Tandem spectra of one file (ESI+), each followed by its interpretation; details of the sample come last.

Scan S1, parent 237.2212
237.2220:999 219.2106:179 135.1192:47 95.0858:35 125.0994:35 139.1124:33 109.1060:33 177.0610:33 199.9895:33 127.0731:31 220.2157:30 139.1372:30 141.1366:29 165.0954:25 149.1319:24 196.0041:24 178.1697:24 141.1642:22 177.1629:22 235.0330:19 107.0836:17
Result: Neutral losses: H2O to 219.2106. C16H29O+; most likely C16H28O as [M+H]+. No structure assigned. It comes off at 6.8 min.

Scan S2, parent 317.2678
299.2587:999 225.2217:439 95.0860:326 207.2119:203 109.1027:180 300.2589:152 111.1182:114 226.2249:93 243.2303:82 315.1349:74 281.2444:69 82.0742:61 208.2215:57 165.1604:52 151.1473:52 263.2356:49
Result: Neutral losses: H2O to 299.2587. Likely the lipid MG 15:0 (C18H36O4, [M+H]+). It comes off at 6.8 min.

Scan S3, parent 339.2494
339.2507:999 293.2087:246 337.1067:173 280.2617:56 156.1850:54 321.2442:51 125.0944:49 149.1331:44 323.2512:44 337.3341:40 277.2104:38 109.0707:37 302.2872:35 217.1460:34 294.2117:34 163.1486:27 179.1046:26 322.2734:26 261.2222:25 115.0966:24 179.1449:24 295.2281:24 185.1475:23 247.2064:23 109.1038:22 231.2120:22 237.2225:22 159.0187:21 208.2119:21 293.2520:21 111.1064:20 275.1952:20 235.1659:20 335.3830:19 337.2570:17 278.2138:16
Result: Neutral losses: C2H6O to 293.2087. Composition C20H35O4+; not identified further. This scan alone may not settle the call. It comes off at 6.8 min.

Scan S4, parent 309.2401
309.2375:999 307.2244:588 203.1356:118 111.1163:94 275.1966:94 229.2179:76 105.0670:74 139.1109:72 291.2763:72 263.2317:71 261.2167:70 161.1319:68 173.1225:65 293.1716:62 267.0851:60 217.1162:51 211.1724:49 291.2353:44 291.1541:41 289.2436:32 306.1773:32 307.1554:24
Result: Small ions: 161.1319 C12H17+, 111.1163 C8H15+. Candidate ion formulas, none certain: C19H33O3+ (29% of fragment height). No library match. It comes off at 6.9 min.

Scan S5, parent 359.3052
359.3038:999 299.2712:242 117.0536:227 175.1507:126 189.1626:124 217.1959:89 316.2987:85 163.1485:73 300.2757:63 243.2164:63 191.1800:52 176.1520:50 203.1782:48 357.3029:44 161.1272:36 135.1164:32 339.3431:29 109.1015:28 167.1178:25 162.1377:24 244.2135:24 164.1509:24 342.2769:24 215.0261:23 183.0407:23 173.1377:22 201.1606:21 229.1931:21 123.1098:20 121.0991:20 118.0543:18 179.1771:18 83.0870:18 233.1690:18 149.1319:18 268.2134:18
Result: Neutral losses: HNCO to 316.2987. Best ion formula, uncertain: C23H39N2O+. This scan alone may not settle the call. It comes off at 6.8 min.

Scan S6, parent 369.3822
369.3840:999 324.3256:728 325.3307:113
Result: Neutral losses: C2H7N to 324.3256. [M+H]+ of C23H48N2O; a weak lead is Stearamidopropyl dimethylamine, CCCCCCCCCCCCCCCCCC(=O)NCCCN(C)C or something close to it. This scan alone may not settle the call. It comes off at 6.8 min.
Structure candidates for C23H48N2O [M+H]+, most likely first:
- 0.63 Stearamidopropyl dimethylamine, CCCCCCCCCCCCCCCCCC(=O)NCCCN(C)C
- 0.05 N-[3-(dimethylamino)propyl]-16-methylheptadecanamide, CC(C)CCCCCCCCCCCCCCC(=O)NCCCN(C)C
- 0.32 other

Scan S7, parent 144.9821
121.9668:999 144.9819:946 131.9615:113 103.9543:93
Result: Likely inorganic or metal-containing ion. It comes off at 6.9 min.

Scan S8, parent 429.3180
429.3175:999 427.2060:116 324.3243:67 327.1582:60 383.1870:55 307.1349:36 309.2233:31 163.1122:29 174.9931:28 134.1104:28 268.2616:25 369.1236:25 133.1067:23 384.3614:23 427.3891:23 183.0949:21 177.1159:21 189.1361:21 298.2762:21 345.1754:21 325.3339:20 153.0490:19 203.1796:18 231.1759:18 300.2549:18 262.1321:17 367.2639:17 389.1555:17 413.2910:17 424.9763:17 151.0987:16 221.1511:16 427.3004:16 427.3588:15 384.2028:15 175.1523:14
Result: Composition C22H46NaO6+; not identified further. This ion alone may not settle the call. It comes off at 6.7 min.

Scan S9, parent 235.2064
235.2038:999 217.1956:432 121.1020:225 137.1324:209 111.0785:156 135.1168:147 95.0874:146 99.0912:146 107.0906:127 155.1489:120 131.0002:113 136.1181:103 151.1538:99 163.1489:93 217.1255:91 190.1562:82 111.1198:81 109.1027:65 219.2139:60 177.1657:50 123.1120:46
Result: Neutral losses: H2O to 217.1956. Best ion formula, uncertain: C16H27O+. It comes off at 6.8 min.

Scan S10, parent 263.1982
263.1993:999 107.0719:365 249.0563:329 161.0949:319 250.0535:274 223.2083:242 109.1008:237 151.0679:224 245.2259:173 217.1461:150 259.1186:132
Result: Composition C15H28NaO2+; not identified further. This ion alone may not settle the call. Some main peaks are unassigned, so the spectrum may be mixed. It comes off at 6.9 min.

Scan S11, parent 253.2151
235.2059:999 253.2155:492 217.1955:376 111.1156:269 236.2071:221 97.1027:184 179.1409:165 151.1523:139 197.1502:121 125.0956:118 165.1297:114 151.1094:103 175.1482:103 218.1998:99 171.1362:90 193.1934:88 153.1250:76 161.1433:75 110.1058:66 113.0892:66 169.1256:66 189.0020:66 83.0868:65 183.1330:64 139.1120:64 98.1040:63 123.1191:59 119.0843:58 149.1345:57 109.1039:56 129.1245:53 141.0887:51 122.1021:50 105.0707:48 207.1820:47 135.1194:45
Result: Neutral losses: H2O to 235.2059, 2 H2O to 217.1955. C16H29O2+; most likely C16H28O2 as [M+H]+. No structure assigned. This scan alone may not settle the call. It comes off at 6.8 min.

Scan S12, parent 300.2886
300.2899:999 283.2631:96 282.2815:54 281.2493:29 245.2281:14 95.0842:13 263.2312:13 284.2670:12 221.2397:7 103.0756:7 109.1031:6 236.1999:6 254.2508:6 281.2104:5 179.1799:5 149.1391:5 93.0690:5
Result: Neutral losses: NH3 to 283.2631. Composition C18H38NO2+; not identified further. This scan alone may not settle the call. It comes off at 6.8 min.

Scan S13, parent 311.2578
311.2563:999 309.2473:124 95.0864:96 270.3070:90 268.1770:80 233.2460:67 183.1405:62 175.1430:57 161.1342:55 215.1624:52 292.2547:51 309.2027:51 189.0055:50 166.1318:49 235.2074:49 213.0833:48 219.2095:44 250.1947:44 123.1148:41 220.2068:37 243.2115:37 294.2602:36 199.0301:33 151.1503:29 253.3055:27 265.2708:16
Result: Fragments: 219.2095 C16H27+, 215.1624 C12H23O3+, 95.0864 C7H11+. Best ion formula, uncertain: C19H35O3+. It comes off at 6.8 min.

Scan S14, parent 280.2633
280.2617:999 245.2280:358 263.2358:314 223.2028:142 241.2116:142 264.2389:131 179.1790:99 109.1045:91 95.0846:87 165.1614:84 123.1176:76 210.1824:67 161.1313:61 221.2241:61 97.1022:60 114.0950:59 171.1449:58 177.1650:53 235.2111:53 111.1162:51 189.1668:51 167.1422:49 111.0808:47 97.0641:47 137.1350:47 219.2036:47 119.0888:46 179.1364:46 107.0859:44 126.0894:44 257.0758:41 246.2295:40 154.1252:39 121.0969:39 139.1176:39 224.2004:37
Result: Neutral losses: NH3 to 263.2358, H2O + NH3 to 245.2280, C4H8 to 224.2004. Main product ions: 263.2358 C18H31O+, 245.2280 C18H29+, 179.1790 C13H23+, 123.1176 C9H15+, 97.1022 C7H13+, 95.0846 C7H11+. Tentatively the lipid FA 18:2 amide (C18H33NO, [M+H]+). It comes off at 6.8 min.

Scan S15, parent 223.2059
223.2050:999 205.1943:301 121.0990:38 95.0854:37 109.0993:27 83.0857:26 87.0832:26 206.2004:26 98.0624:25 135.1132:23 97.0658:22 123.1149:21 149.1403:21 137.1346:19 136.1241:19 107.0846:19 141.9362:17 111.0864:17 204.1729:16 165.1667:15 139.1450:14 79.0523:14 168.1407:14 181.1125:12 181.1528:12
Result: Neutral losses: H2O to 205.1943. C15H27O+; most likely C15H26O as [M+H]+. No structure assigned. This scan alone may not settle the call. It comes off at 6.9 min.
Structure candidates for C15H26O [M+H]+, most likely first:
- 0.19 b-Eudesmol, C=C1CCCC2(C)CCC(C(C)(C)O)CC12
- 0.09 Bisabolol, CC(C)=CCCC(C)(O)C1CC=C(C)CC1
- 0.72 other

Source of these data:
Species: Homo sapiens
MS platform: maXis
Preparation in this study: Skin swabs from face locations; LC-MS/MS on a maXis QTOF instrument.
This injection: material: facial skin swab; treatment: Colgate facial cleanser; time: day 14, 88 hours after use
Project: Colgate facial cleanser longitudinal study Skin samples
